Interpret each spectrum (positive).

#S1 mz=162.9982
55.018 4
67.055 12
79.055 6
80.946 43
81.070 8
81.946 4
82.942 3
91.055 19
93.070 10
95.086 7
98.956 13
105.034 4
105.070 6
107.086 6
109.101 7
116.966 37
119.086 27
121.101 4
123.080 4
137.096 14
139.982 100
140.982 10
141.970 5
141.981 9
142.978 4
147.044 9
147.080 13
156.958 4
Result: Likely inorganic or metal-containing ion. A better scan would help confirm this. (p = 0.78). Retention 248 s.

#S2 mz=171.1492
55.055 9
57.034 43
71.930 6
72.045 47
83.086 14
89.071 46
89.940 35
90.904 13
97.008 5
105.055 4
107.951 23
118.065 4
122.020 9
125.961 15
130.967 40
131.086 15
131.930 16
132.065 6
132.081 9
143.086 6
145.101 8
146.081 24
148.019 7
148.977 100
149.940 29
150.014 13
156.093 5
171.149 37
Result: Ion C9H19N2O+, likely [M+H]+ of C9H18N2O; structure open. Some main peaks are unassigned, so the spectrum may be mixed. Retention 249 s.

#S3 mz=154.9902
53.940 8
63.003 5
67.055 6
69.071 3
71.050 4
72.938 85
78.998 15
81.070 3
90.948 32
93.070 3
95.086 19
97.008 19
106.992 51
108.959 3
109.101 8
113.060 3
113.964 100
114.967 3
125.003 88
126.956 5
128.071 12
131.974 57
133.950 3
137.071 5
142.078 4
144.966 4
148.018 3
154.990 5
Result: Reads as iron adduct ion (FeC4H7N2O+). (p = 0.90). Retention 250 s.

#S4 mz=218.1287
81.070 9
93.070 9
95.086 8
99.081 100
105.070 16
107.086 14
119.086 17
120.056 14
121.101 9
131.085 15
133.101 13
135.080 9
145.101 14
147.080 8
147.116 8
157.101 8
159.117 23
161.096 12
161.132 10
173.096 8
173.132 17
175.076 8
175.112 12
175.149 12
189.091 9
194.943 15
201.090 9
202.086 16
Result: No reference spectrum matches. Candidate ion formulas, none certain: C12H16N3O+ (73% of fragment height). The first would be C12H15N3O as [M+H]+. If C12H16N3O+: fragment formulas: 161.096 C11H13O+, 135.080 C9H11O+, 120.056 C6H6N3+, 119.086 C9H11+, 107.086 C8H11+, 105.070 C8H9+, 99.081 C6H11O+, 95.086 C7H11+, 93.070 C7H9+, 81.070 C6H9+. Retention 249 s.

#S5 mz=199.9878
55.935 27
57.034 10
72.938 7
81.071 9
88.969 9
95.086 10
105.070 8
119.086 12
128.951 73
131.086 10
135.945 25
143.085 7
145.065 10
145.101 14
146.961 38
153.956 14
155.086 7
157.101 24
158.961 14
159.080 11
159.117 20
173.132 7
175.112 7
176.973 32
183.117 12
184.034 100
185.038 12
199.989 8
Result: Likely inorganic or metal-containing ion. A better scan would help confirm this. (p = 0.78). Retention 253 s.

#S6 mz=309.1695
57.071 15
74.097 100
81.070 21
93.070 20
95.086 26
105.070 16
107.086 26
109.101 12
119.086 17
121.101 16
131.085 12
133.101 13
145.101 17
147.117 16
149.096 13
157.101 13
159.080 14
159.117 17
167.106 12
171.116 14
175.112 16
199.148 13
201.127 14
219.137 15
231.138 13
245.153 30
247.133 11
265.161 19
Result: Ion C17H25O5+, likely [M+H]+ of C17H24O5; structure open. (p = 0.80). Retention 252 s.
Fragment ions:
  m/z 57.071 C4H9+
  m/z 81.070 C6H9+
  m/z 93.070 C7H9+
  m/z 95.086 C7H11+
  m/z 105.070 C8H9+
  m/z 107.086 C8H11+
  m/z 109.101 C8H13+
  m/z 119.086 C9H11+
  m/z 157.101 C12H13+
  m/z 159.080 C11H11O+
  m/z 167.106 C10H15O2+
  m/z 171.116 C13H15+
  m/z 175.112 C12H15O+
  m/z 199.148 C15H19+
  m/z 219.137 C14H19O2+ loss of C3H6O3
  m/z 231.138 C15H19O2+ loss of C2H6O3
  m/z 247.133 C15H19O3+ loss of C2H6O2

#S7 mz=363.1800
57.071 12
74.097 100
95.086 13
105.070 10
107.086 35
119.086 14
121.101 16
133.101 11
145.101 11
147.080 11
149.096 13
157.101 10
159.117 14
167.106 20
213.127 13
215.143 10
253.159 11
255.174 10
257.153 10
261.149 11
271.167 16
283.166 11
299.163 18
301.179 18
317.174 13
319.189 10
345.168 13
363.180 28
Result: The ion is C20H27O6+. (p = 1.00). Retention 250 s.
Fragment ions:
  m/z 57.071 C4H9+
  m/z 95.086 C7H11+
  m/z 105.070 C8H9+
  m/z 107.086 C8H11+
  m/z 119.086 C9H11+
  m/z 157.101 C12H13+
  m/z 167.106 C10H15O2+
  m/z 213.127 C15H17O+
  m/z 215.143 C15H19O+
  m/z 253.159 C18H21O+
  m/z 261.149 C16H21O3+
  m/z 363.180 precursor

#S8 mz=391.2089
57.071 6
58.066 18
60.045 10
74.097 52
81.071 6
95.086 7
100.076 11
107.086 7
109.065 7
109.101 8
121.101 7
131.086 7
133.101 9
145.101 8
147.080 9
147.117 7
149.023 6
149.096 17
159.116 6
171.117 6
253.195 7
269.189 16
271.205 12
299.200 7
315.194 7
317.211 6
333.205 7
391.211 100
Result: Ion formula probably C20H32NaO6+. (p = 0.65). Retention 251 s.
Fragment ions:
  m/z 57.071 C4H9+
  m/z 81.071 C6H9+
  m/z 95.086 C7H11+
  m/z 107.086 C8H11+
  m/z 109.065 C7H9O+
  m/z 109.101 C8H13+
  m/z 149.023 C8H5O3+
  m/z 171.117 C13H15+
  m/z 253.195 C19H25+
  m/z 269.189 C17H26NaO+
  m/z 271.205 C19H27O+
  m/z 299.200 C18H28NaO2+ loss of C2H4O4
  m/z 315.194 C18H28NaO3+ loss of C2H4O3
  m/z 317.211 C20H29O3+ loss of H3NaO3
  m/z 333.205 C18H30NaO4+ loss of C2H2O2
  m/z 391.211 precursor

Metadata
Source given for the study: environmental samples
Mass spectrometer: Q Exactive HF
Preparation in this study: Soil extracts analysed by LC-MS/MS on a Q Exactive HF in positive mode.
Method: positive mode LC-MS/MS, Q Exactive HF
Setting: forest
Material: forest soil
Study: Tuebingen Forest Soil Meta-Metabolome
